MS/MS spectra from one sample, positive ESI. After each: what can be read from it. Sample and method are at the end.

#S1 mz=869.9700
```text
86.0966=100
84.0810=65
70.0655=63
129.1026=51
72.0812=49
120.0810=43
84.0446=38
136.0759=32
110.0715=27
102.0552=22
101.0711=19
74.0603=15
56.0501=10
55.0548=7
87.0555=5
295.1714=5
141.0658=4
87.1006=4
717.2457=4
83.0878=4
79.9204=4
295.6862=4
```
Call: Fragments with one fitting formula: 136.0759 C8H10NO+, 129.1026 C6H13N2O+, 120.0810 C8H10N+, 110.0715 C5H8N3+, 102.0552 C4H8NO2+, 101.0711 C4H9N2O+, 87.0555 C3H7N2O+, 86.0966 C5H12N+, 84.0810 C5H10N+, 84.0446 C4H6NO+, 74.0603 C3H8NO+, 72.0812 C4H10N+, 70.0655 C4H8N+, 56.0501 C3H6N+, 55.0548 C4H7+. Commonly read as 136.0759 (tyrosine immonium), 120.0810 (phenylalanine immonium), 110.0715 (histidine immonium), though other structures fit. tR 4.7 min.

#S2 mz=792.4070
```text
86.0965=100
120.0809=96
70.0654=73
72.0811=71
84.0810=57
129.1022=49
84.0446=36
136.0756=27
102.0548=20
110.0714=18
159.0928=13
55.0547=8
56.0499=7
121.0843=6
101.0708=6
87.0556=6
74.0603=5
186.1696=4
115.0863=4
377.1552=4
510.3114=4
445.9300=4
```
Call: Fragments with one fitting formula: 120.0809 C8H10N+, 110.0714 C5H8N3+, 102.0548 C4H8NO2+, 101.0708 C4H9N2O+, 87.0556 C3H7N2O+, 86.0965 C5H12N+, 84.0810 C5H10N+, 84.0446 C4H6NO+, 74.0603 C3H8NO+, 72.0811 C4H10N+, 70.0654 C4H8N+, 56.0499 C3H6N+, 55.0547 C4H7+. Commonly read as 120.0809 (phenylalanine immonium), 110.0714 (histidine immonium), 86.0965 (leucine or isoleucine immonium), though other structures fit. tR 4.3 min.

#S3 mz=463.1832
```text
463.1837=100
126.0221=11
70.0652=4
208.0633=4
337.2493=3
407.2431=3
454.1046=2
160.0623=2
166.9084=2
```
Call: Tentatively Diferuloyl putrescine, COc1cc(C=CC(=O)NCCCCNC(=O)C=Cc2ccc(O)c(OC)c2)ccc1O (C24H28N2O6, [M+Na]+). This scan alone may not settle the call. tR 4.0 min.
Ranked candidates for C24H28N2O6 [M+Na]+: Diferuloyl putrescine, COc1cc(C=CC(=O)NCCCCNC(=O)C=Cc2ccc(O)c(OC)c2)ccc1O (0.60); COc1ccc(C=CC(=O)NCCCCNC(=O)C=Cc2ccc(OC)c(O)c2)cc1O (0.04); other (0.36)
Peaks: 70.0652 = C4H8N+; 208.0633 = C13H8N2O+•; 463.1837 = precursor

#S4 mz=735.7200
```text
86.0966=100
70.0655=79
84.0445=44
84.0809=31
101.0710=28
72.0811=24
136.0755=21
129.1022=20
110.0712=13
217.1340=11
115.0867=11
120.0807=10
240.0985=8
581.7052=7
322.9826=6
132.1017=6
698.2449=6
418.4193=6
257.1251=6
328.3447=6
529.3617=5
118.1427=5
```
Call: Fragments with one fitting formula: 120.0807 C8H10N+, 115.0867 C5H11N2O+, 110.0712 C5H8N3+, 101.0710 C4H9N2O+, 86.0966 C5H12N+, 84.0809 C5H10N+, 84.0445 C4H6NO+, 72.0811 C4H10N+, 70.0655 C4H8N+. Commonly read as 86.0966 (leucine or isoleucine immonium), 84.0809 (lysine or pipecolate immonium), 84.0445 (glutamate or glutamine fragment), though other structures fit. tR 4.0 min.

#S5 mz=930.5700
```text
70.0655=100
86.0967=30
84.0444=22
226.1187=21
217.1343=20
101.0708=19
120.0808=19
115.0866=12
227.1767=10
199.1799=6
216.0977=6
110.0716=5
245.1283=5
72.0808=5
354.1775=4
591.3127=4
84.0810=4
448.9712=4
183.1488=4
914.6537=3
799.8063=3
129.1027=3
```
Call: Likely formula C46H75N9O11 ([M+H]+, ion C46H76N9O11+). tR 4.1 min.
Peaks: 70.0655 = C4H8N+; 72.0808 = C4H10N+; 84.0444 = C4H6NO+; 84.0810 = C5H10N+; 86.0967 = C5H12N+; 101.0708 = C4H9N2O+; 110.0716 = C5H8N3+; 115.0866 = C5H11N2O+; 120.0808 = C8H10N+; 199.1799 = C11H23N2O+; 216.0977 = C8H14N3O4+; 217.1343 = C13H17N2O+; 226.1187 = C10H16N3O3+; 227.1767 = C12H23N2O2+; 245.1283 = C14H17N2O2+

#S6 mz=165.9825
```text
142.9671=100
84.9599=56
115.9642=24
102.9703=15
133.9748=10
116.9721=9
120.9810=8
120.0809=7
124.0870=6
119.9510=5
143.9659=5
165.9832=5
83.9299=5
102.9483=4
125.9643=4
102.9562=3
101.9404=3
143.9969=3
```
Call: Reads as inorganic or metal-containing ion. tR 4.9 min.

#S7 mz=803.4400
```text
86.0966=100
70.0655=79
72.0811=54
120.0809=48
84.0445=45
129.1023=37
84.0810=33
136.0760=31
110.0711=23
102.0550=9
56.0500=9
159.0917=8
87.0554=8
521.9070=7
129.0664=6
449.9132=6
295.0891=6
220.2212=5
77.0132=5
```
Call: Fragments with one fitting formula: 159.0917 C10H11N2+, 136.0760 C8H10NO+, 129.1023 C6H13N2O+, 129.0664 C5H9N2O2+, 120.0809 C8H10N+, 110.0711 C5H8N3+, 102.0550 C4H8NO2+, 87.0554 C3H7N2O+, 86.0966 C5H12N+, 84.0810 C5H10N+, 84.0445 C4H6NO+, 72.0811 C4H10N+, 70.0655 C4H8N+, 56.0500 C3H6N+. Commonly read as 136.0760 (tyrosine immonium), 120.0809 (phenylalanine immonium), 110.0711 (histidine immonium), though other structures fit. tR 5.2 min.

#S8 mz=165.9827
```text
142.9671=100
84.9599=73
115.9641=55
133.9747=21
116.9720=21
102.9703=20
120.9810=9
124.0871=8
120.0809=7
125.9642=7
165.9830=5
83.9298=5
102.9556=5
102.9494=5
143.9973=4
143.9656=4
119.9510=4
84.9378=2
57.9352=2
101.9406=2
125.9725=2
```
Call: Reads as inorganic or metal-containing ion. tR 5.4 min.

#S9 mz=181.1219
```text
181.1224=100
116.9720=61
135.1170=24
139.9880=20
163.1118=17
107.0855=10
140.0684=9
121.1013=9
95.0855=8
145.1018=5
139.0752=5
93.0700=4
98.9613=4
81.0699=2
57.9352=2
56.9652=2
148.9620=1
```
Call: Likely Dihydroactinidiolide, CC1(C)CCCC2(C)OC(=O)C=C12 (C11H16O2, [M+H]+). tR 4.4 min.

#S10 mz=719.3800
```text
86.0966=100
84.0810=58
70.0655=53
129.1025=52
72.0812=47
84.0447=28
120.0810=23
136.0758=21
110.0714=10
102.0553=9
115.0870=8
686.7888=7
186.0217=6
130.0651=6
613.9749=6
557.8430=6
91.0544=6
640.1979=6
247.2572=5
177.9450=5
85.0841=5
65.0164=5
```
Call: Fragments with one fitting formula: 136.0758 C8H10NO+, 130.0651 C9H8N+, 129.1025 C6H13N2O+, 120.0810 C8H10N+, 115.0870 C5H11N2O+, 110.0714 C5H8N3+, 102.0553 C4H8NO2+, 91.0544 C7H7+, 86.0966 C5H12N+, 84.0810 C5H10N+, 84.0447 C4H6NO+, 72.0812 C4H10N+, 70.0655 C4H8N+. Commonly read as 136.0758 (tyrosine immonium), 120.0810 (phenylalanine immonium), 86.0966 (leucine or isoleucine immonium), though other structures fit. tR 4.4 min.

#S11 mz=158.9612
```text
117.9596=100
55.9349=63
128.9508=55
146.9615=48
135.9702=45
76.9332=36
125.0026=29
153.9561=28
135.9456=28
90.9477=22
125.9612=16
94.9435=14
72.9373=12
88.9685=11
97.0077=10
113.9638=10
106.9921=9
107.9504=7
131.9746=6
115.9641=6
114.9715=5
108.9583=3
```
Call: Reads as inorganic or metal-containing ion. tR 4.0 min.

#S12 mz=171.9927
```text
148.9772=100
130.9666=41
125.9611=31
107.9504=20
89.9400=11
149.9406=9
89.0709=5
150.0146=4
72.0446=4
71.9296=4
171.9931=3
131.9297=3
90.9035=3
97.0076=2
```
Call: Reads as inorganic or metal-containing ion. tR 4.1 min.

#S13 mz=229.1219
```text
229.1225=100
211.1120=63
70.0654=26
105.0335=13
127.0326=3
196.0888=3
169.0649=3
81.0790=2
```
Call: Neutral losses: H2O to 211.1120. Fragments with one fitting formula: 70.0654 C4H8N+. Commonly read as 70.0654 (proline immonium), though other structures fit. tR 4.0 min.

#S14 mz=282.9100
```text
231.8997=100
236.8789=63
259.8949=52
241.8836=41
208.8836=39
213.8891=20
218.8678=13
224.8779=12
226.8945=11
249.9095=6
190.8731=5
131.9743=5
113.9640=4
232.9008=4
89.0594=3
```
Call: Reads as inorganic or metal-containing ion. tR 5.0 min.

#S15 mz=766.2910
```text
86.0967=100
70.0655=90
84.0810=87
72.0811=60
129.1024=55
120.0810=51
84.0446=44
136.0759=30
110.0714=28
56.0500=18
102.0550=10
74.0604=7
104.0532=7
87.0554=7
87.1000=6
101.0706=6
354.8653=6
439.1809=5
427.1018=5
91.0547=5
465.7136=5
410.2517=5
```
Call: Fragments with one fitting formula: 136.0759 C8H10NO+, 129.1024 C6H13N2O+, 120.0810 C8H10N+, 110.0714 C5H8N3+, 102.0550 C4H8NO2+, 101.0706 C4H9N2O+, 91.0547 C7H7+, 87.0554 C3H7N2O+, 86.0967 C5H12N+, 84.0810 C5H10N+, 84.0446 C4H6NO+, 74.0604 C3H8NO+, 72.0811 C4H10N+, 70.0655 C4H8N+, 56.0500 C3H6N+. Commonly read as 136.0759 (tyrosine immonium), 120.0810 (phenylalanine immonium), 110.0714 (histidine immonium), though other structures fit. tR 4.5 min.

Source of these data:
Organism or sample type: Mus musculus
Acquired on: Q Exactive
Sample: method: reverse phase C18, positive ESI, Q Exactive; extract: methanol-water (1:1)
Study: ABX 3D Mouse Plates 1-16
Tags: 3DMouse
MassIVE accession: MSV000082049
